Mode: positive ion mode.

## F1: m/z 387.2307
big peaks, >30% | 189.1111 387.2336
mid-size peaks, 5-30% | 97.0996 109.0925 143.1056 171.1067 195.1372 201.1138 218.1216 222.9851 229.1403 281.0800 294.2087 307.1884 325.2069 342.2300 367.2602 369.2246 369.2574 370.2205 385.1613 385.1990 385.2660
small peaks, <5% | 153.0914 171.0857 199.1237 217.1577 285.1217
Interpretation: Tentative composition C24H32FO3+. It comes off at 4.3 min.

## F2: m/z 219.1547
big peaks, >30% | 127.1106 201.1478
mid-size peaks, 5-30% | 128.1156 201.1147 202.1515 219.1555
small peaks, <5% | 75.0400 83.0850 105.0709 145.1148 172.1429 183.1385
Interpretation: Tentatively the lipid MG 8:0 (C11H22O4, [M+H]+). It comes off at 4.3 min.
Peaks:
  127.1106 = C8H15O+
  201.1478 = C11H21O3+

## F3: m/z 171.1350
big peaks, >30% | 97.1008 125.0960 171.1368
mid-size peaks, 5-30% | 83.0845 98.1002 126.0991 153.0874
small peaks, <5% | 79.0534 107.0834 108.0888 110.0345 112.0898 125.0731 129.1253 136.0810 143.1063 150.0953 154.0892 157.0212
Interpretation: Likely formula C10H18O2 ([M+H]+, ion C10H19O2+). This scan alone may not settle the call. It comes off at 4.4 min.
Peaks:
  79.0534 = C6H7+
  83.0845 = C6H11+
  97.1008 = C7H13+
  125.0960 = C8H13O+
  143.1063 = C8H15O2+
  171.1368 = C10H19O2+ precursor

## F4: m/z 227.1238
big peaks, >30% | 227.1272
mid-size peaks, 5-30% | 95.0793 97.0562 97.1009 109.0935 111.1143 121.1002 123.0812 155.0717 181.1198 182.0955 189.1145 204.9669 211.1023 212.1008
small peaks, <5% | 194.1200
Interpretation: Tentative composition C12H19O4+. May be an in-source fragment. It comes off at 4.5 min.

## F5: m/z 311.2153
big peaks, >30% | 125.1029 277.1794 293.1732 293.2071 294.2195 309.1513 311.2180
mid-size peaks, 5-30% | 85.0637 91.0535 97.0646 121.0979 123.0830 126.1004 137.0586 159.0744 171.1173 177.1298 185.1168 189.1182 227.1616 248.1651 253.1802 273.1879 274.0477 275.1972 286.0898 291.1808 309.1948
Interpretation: Mass differences fit H2O to 293.2071, 2 H2O to 275.1972. Formula: undetermined. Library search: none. It comes off at 4.5 min.

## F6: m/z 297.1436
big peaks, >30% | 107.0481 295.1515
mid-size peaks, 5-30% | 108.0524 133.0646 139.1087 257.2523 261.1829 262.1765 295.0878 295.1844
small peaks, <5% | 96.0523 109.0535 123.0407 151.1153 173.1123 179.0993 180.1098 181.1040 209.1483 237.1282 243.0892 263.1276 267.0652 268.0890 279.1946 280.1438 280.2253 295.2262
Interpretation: Likely formula C19H20O3 ([M+H]+, ion C19H21O3+). This scan alone may not settle the call. It comes off at 4.5 min.
Possible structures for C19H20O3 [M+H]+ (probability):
  Platyphyllenone, O=C(C=CCCc1ccc(O)cc1)CCc1ccc(O)cc1 34%
  not listed 66%
Peaks:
  107.0481 = C7H7O+
  133.0646 = C9H9O+

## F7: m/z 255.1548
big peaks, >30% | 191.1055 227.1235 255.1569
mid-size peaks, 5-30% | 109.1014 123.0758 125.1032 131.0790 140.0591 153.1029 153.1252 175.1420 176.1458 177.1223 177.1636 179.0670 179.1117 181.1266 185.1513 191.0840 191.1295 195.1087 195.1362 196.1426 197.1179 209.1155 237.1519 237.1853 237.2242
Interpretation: Mass differences fit C2H6O to 209.1155, C2H4O2 to 195.1362. Formula: undetermined. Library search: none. It comes off at 4.6 min.

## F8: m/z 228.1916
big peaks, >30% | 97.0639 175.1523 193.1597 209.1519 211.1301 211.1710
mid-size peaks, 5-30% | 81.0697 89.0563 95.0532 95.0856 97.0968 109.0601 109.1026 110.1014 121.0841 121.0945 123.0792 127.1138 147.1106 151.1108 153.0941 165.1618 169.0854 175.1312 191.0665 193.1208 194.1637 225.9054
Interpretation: Composition C13H26NO2+; not identified further. This scan alone may not settle the call. It comes off at 4.6 min.

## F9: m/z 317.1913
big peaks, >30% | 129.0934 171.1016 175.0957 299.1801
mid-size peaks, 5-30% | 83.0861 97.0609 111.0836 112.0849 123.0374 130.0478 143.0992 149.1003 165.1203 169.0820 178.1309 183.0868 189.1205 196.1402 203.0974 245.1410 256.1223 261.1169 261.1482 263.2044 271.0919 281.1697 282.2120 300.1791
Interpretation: Small ions: 83.0861 C6H11+. Formula: undetermined. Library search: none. It comes off at 4.6 min.

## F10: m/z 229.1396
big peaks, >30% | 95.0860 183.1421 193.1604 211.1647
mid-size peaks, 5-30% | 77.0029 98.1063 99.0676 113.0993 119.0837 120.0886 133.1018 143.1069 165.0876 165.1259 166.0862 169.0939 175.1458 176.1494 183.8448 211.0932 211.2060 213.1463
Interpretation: Mass differences fit CH2O2 + H2O to 165.1259. Small ions: 95.0860 C7H11+. Formula: undetermined. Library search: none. It comes off at 4.6 min.

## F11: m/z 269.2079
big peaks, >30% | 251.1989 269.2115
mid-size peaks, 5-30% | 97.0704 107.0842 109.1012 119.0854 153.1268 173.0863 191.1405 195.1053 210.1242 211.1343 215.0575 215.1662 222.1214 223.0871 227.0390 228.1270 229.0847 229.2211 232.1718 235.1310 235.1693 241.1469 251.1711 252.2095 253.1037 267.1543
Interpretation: Mass differences fit H2O to 251.1989. Tentative formulas, best first: C16H29O3+ 0.87. Assuming C16H29O3+: main product ions: 251.1989 C16H27O2+, 235.1693 C15H23O2+, 215.1662 C12H23O3+, 211.1343 C12H19O3+, 153.1268 C10H17O+, 119.0854 C9H11+, 109.1012 C8H13+, 107.0842 C8H11+. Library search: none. It comes off at 4.7 min.

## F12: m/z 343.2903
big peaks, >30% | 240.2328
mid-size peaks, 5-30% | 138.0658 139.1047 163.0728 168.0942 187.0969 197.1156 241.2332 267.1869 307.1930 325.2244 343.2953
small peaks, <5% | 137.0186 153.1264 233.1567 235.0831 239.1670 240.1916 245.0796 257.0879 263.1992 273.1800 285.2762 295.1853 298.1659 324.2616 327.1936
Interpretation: Composition C19H39N2O3+; not identified further. Likely class: Carboxylic acids and derivatives. This scan alone may not settle the call. It comes off at 4.7 min.
Peaks:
  240.2328 = C15H30NO+
  343.2953 = C19H39N2O3+ precursor

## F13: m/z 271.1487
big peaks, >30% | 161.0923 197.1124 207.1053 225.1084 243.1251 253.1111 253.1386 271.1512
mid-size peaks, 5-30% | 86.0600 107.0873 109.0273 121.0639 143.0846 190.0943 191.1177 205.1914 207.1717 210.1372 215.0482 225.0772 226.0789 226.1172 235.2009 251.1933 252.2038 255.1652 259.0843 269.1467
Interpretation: Mass differences fit C2H6O to 225.1084. Small ions: 107.0873 C8H11+, 86.0600 C4H8NO+. Formula: undetermined. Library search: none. It comes off at 4.7 min.

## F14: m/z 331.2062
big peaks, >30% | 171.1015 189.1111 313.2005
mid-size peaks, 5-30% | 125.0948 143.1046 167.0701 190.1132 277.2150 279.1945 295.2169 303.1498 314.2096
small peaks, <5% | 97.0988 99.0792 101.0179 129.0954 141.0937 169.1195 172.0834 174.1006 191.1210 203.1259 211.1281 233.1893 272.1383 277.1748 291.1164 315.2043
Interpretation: Mass differences fit H2O to 313.2005. Tentative formulas, best first: C17H31O6+ 0.19. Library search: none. It comes off at 4.8 min.

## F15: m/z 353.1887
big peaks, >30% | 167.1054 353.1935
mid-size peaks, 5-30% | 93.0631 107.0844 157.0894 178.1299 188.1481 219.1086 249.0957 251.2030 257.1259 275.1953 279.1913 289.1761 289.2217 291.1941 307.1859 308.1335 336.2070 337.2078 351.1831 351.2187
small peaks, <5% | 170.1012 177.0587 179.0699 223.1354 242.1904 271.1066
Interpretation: Mass differences fit C2H7N to 308.1335, CH2O2 to 307.1859, CH2O2 + H2O to 289.1761, C2H2O3 to 279.1913. Formula: undetermined. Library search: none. It comes off at 4.8 min.

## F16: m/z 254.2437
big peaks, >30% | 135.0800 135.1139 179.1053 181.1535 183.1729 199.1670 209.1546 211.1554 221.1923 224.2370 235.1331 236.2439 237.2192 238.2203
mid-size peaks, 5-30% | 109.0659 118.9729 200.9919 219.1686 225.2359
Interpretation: Mass differences fit NH3 to 237.2192, CH2O to 224.2370. Formula: undetermined. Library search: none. It comes off at 5.0 min.

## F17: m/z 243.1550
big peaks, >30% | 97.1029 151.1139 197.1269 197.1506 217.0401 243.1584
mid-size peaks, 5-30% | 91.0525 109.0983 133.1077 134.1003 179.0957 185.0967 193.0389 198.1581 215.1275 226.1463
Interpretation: Mass differences fit C2H4 to 215.1275, CH2O2 to 197.1506. Small ions: 97.1029 C7H13+. Formula: undetermined. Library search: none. It comes off at 5.0 min.

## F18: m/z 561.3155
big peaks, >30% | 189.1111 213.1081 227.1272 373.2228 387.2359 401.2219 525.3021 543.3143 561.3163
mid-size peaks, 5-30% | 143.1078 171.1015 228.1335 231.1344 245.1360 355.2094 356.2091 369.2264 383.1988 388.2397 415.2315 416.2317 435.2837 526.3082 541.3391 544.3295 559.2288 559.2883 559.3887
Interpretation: Mass differences fit H2O to 543.3143, 2 H2O to 525.3021. Formula: undetermined. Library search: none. It comes off at 5.1 min.

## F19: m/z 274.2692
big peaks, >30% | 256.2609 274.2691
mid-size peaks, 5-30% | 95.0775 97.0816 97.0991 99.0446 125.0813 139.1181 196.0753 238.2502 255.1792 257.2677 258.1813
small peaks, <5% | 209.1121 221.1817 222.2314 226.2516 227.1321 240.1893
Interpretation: Mass differences fit H2O to 256.2609, 2 H2O to 238.2502. Formula: undetermined. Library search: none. It comes off at 5.1 min.

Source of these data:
Organism or sample type: Mus musculus
MS platform: maXis
Preparation in this study: Mouse samples and SA113 culture extracts (EtOAc/CHCl3 or MeOH) analysed by LC-MS on a maXis qTOF instrument.
Sample metadata: group: G1
Project: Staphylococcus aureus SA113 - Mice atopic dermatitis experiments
Keywords: atopic dermatitis, Staphylococcus aureus
MassIVE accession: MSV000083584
